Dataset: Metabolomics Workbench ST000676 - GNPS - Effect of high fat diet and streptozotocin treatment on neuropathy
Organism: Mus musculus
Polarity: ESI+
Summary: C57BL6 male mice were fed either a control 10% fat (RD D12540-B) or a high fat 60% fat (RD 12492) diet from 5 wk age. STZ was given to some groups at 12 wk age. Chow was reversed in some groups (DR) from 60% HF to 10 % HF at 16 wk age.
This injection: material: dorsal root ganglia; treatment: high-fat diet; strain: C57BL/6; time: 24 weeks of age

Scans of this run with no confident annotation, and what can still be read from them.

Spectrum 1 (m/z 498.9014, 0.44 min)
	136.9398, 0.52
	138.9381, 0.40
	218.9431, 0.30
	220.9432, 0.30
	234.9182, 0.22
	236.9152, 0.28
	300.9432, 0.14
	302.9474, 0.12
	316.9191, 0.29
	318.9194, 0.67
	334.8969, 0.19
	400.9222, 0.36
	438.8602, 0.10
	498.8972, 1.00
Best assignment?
Reads as inorganic or metal-containing ion. (p = 0.80)

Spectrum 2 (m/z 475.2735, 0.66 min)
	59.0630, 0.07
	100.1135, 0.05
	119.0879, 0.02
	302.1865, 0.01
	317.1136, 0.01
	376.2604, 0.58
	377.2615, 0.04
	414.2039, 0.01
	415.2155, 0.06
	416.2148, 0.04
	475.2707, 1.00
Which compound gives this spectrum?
Tentative formulas, best first: C25H39N4O3S+ (score 0.15, explains 59%).

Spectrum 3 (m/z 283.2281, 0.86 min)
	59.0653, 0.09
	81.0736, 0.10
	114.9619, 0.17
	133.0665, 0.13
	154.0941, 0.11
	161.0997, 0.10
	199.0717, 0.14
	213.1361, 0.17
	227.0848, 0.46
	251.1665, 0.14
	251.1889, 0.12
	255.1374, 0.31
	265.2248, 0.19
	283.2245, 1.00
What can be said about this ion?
Not annotated.

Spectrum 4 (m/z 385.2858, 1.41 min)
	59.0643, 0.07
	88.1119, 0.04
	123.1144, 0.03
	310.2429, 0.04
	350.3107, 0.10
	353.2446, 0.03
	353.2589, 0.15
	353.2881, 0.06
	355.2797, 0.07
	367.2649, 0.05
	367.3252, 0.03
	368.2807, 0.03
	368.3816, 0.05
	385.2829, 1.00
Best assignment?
Mass differences fit CH4O to 353.2589. Low-mass fragments fit 88.1119 C5H14N+.

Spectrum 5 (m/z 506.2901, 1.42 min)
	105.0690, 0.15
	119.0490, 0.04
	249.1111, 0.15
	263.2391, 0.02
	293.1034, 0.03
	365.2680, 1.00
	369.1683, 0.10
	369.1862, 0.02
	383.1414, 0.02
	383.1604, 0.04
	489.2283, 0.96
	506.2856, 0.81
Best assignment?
Best ion formula, uncertain: C24H45NO8P+. (p = 0.69).
Assigned peaks: 506.2856 C24H45NO8P+ precursor | 369.1683 C15H30O8P+ (loss of C9H15N) | 365.2680 C22H37O4+ (loss of C2H8NO4P) | 249.1111 C14H17O4+ | 119.0490 C8H7O+ | 105.0690 C8H9+

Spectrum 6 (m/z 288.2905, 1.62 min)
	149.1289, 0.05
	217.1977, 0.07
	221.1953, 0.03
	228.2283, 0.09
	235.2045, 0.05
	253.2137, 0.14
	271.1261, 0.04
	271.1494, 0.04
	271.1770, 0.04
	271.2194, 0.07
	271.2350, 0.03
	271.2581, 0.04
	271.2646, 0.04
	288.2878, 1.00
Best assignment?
Best ion formula, uncertain: C17H38NO2+. A better scan would help confirm this.

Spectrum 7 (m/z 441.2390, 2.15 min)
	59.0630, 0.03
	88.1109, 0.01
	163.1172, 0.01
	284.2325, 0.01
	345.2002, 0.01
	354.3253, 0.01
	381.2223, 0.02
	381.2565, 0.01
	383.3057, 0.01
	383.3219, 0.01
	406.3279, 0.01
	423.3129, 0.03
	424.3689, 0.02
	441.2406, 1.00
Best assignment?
Best ion formula, uncertain: C25H38KO4+. Another ion of the same compound would help confirm this.

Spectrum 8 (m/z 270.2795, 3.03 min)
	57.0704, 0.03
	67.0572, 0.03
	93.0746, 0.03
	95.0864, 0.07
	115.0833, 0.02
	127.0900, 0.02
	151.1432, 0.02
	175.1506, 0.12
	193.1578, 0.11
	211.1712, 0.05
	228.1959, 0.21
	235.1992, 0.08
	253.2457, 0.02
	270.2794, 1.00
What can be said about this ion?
Best ion formula, uncertain: C17H36NO+. This spectrum alone may not be enough to confirm it.

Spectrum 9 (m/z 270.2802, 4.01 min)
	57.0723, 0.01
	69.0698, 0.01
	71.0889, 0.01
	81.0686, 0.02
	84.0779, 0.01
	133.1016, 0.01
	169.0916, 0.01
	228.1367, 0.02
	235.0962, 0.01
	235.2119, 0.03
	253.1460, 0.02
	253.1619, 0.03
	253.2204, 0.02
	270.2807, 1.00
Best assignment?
Low-mass fragments fit 69.0698 C5H9+.

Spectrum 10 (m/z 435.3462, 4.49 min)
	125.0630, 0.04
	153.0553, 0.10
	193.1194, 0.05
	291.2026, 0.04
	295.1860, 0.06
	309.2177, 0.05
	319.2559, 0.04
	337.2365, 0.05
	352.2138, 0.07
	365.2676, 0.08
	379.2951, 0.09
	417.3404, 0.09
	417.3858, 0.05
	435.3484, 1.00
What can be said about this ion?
Best ion formula, uncertain: C27H47O4+.

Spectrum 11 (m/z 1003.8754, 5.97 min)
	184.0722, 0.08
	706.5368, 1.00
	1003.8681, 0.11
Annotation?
A weak lead: PC 50:0, C58H116NO8P, [M+NH4]+. (p = 0.58).
Assigned peaks: 1003.8681 C58H120N2O8P+ precursor | 706.5368 C38H77NO8P+

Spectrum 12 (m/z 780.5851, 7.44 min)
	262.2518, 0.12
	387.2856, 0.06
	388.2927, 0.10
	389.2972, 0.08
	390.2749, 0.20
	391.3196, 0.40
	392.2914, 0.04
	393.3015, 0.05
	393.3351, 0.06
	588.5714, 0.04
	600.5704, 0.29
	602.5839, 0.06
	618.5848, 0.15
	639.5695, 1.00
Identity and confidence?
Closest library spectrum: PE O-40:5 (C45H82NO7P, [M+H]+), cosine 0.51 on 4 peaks; too weak to name it. Mass differences fit C2H8NO4P to 639.5695.

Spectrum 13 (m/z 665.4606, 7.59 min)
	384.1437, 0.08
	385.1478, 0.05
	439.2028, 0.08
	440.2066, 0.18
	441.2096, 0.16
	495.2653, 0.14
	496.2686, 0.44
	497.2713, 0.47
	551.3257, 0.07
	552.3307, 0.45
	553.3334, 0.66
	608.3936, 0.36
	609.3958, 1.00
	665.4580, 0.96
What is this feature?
Best ion formula, uncertain: C42H64O4P+. The selected precursor is its M+2 isotope peak.

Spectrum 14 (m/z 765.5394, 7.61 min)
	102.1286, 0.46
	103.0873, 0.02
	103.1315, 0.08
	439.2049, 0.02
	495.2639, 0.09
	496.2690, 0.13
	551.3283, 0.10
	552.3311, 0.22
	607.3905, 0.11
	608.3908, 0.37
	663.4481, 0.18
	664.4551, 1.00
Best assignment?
Best ion formula, uncertain: C42H79NaO8P+. Another ion of the same compound would help confirm this.

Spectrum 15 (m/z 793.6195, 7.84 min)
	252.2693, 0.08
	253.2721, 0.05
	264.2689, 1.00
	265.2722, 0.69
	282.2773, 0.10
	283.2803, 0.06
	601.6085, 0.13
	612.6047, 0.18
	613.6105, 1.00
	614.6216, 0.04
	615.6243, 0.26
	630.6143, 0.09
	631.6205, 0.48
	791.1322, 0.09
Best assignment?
Best ion formula, uncertain: C46H86N2O6P+.
